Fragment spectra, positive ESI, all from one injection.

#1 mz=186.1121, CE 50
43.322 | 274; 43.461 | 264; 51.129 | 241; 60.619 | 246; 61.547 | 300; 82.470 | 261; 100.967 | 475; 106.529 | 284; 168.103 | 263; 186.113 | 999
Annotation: Composition C9H16NO3+; not identified further. This scan alone may not settle the call. Much of the strong signal is not assigned to this ion. The spectrum may be mixed. RT = 5.6 min

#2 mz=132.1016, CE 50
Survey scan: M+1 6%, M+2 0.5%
44.049 | 77 = C2H6N+ (C4H8O2 lost); 69.070 | 151 = C5H9+ (CH5NO2 lost); 86.096 | 999 = C5H12N+ (CH2O2 lost); 132.102 | 57 = C6H14NO2+ precursor
Annotation: [M+H]+ of C6H13NO2; probably Leucine, CC(C)CC(N)C(=O)O or a near isomer. RT = 5.6 min.
Ranked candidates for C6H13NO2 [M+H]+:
Leucine, CC(C)CC(N)C(=O)O: 82%
something else: 18%

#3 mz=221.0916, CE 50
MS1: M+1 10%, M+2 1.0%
94.065 | 37; 130.065 | 606 = C9H8N+ (C2H5NO3 lost); 132.044 | 550 = C8H6NO+ (C3H7NO2 lost); 157.076 | 262 = C10H9N2+ (CH2O2 + H2O lost); 158.060 | 922 = C10H8NO+ (CH5NO2 lost); 175.086 | 999 = C10H11N2O+ (CH2O2 lost); 221.092 | 135 = C11H13N2O3+ precursor
Annotation: Tentatively Oxindolylalanine, NC(CC1C(=O)Nc2ccccc21)C(=O)O (C11H12N2O3, [M+H]+). RT = 5.6 min.
Ranked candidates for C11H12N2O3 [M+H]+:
Oxindolylalanine, NC(CC1C(=O)Nc2ccccc21)C(=O)O: 64%
O=C(O)C1CC2c3ccccc3NOC2N1: 4%
2-(3-amino-2-oxo-3,4-dihydro-1H-quinolin-4-yl)acetic acid, NC1C(=O)Nc2ccccc2C1CC(=O)O: 4%
O=C(O)C1CC2(O)c3ccccc3NC2N1: 3%
something else: 25%

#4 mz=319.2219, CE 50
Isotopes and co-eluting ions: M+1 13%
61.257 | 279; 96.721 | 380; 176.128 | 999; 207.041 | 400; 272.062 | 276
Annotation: Best ion formula, uncertain: C15H31N2O5+. Much of the strong signal is not assigned to this ion. RT = 5.6 min

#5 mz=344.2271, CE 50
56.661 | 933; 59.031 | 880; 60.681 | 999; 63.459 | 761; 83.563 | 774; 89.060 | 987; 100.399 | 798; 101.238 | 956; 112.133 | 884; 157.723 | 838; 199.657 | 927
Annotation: Best ion formula, uncertain: C14H34NO8+. Much of the strong signal is not assigned to this ion. RT = 5.6 min

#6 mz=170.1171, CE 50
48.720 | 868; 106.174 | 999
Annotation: Composition C9H16NO2+; not identified further. This scan alone may not settle the call. Much of the strong signal is not assigned to this ion. RT = 5.6 min

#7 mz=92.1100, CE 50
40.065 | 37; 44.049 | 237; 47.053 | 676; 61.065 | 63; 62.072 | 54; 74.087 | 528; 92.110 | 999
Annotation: Losses from the precursor: C2H7N to 47.053. RT = 5.6 min

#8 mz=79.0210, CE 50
42.034 | 40; 44.828 | 25; 61.011 | 116 = C2H5S+ (H2O lost); 63.998 | 233; 79.021 | 999 = C2H7OS+ precursor
Annotation: [M+H]+ of C2H6OS, probably Dimethyl sulfoxide, C[S+](C)[O-]. RT = 5.6 min.
Ranked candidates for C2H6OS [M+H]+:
Dimethyl sulfoxide, C[S+](C)[O-]: 89%
something else: 11%

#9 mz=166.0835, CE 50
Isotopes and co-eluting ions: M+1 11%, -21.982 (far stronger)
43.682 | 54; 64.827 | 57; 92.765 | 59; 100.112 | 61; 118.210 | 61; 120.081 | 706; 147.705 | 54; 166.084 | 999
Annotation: Composition C7H13NNaO2+; not identified further. This ion alone may not settle the call. RT = 5.6 min

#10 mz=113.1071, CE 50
62.414 | 50; 67.138 | 61; 70.065 | 82 = C4H8N+ (C2H5N lost); 96.081 | 104 = C6H10N+ (NH3 lost); 103.571 | 54; 113.107 | 999 = C6H13N2+ precursor
Annotation: Composition C6H13N2+; not identified further. RT = 5.7 min.
Ranked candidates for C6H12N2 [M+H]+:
2,4,5-trimethyl-2,3-dihydro-1H-imidazole, CC1=C(C)NC(C)N1: 6%
5,6-dimethyl-1,2,3,6-tetrahydropyrazine, CC1=NCCNC1C: 6%
1,2,3,6,7,8-hexahydro-1,4-diazocine, C1=NCCNCCC1: 6%
1-[(2R)-pyrrolidin-2-yl]ethanimine, CC(=N)C1CCCN1: 3%
something else: 79%

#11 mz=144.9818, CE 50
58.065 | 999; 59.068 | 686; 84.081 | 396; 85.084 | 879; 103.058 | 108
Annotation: Likely inorganic or metal-containing ion. This scan alone may not settle the call. The spectrum may be mixed. RT = 5.7 min

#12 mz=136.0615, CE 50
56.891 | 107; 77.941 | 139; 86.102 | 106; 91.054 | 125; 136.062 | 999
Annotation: Best ion formula, uncertain: C5H6N5+. RT = 5.7 min

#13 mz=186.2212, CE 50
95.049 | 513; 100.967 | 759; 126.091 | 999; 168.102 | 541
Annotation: Best ion formula, uncertain: C12H28N+. The spectrum may be mixed. RT = 5.7 min

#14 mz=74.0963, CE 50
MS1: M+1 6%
46.065 | 110 = C2H8N+ (C2H4 lost); 52.364 | 21; 57.070 | 37 = C4H9+ (NH3 lost); 61.794 | 19; 74.096 | 999 = C4H12N+ precursor
Annotation: Composition C4H12N+; not identified further. Class: Organonitrogen compounds. May be an in-source fragment. RT = 5.7 min

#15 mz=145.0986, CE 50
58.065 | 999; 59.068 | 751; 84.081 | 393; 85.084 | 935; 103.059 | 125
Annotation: By mass alone: 84.081 C5H10N+, 58.065 C3H8N+. The spectrum may be mixed. RT = 5.7 min

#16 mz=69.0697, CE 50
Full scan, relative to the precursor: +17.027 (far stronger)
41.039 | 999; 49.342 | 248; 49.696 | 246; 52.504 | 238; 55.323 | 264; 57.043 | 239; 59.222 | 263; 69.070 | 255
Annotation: Composition C5H9+; not identified further. This scan alone may not settle the call. RT = 5.7 min

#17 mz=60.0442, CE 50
42.034 | 19 = C2H4N+ (H2O lost); 43.018 | 371 = C2H3O+ (NH3 lost); 60.044 | 999 = C2H6NO+ precursor
Annotation: Composition C2H6NO+; not identified further. RT = 5.7 min

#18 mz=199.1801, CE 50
70.791 | 238; 74.097 | 999 = C4H12N+; 105.661 | 239; 144.057 | 240
Annotation: Likely formula C11H22N2O ([M+H]+, ion C11H23N2O+). This scan alone may not settle the call. RT = 5.7 min.
Ranked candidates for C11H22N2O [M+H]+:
3-cyclohexyl-1,1-diethylurea, CCN(CC)C(=O)NC1CCCCC1: 18%
something else: 82%

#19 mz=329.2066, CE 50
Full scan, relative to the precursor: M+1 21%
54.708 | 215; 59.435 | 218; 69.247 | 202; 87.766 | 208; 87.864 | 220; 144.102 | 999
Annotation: Best ion formula, uncertain: C16H29N2O5+. This scan alone may not settle the call. RT = 5.7 min

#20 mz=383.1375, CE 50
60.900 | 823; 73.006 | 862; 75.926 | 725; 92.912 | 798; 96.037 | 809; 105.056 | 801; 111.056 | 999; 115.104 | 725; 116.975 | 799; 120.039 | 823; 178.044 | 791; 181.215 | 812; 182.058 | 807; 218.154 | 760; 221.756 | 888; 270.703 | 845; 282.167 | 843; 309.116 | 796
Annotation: Best ion formula, uncertain: C16H23N4O5S+. This scan alone may not settle the call. Much of the strong signal is not assigned to this ion. RT = 5.7 min

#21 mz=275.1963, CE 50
55.716 | 470; 57.705 | 503; 132.102 | 704 = C6H14NO2+; 144.102 | 999 = C7H14NO2+; 191.400 | 470
Annotation: Best ion formula, uncertain: C13H27N2O4+. The spectrum may be mixed. RT = 5.7 min

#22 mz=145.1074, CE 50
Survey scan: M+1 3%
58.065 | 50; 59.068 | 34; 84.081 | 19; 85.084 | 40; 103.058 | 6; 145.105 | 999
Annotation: By mass alone: 58.065 C3H8N+. RT = 5.7 min

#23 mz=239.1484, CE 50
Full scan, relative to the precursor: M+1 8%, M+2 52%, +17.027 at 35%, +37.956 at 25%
77.854 | 175; 89.060 | 999 = C4H9O2+
Annotation: Tentatively pentaethylene glycol, OCCOCCOCCOCCOCCO or a related isomer (C10H22O6, [M+H]+). This scan alone may not settle the call. RT = 5.7 min.
Ranked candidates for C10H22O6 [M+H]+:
pentaethylene glycol, OCCOCCOCCOCCOCCO: 34%
something else: 66%

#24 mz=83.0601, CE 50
42.034 | 999 = C2H4N+ (C2H3N lost); 83.060 | 191 = C4H7N2+ precursor
Annotation: Composition C4H7N2+; not identified further. This scan alone may not settle the call. RT = 5.7 min

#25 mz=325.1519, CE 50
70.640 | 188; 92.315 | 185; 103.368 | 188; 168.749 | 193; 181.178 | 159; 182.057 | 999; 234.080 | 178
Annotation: Best ion formula, uncertain: C14H26KN2O4+. This ion alone may not settle the call. Much of the strong signal is not assigned to this ion. RT = 5.7 min

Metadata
Source: Homo sapiens (uninfected)
Acquired on: Thermo Orbitrap Exploris 240
Treatment: vehicle (DMSO)
Material: red blood cells
Health: uninfected
Time: 12 h
Sample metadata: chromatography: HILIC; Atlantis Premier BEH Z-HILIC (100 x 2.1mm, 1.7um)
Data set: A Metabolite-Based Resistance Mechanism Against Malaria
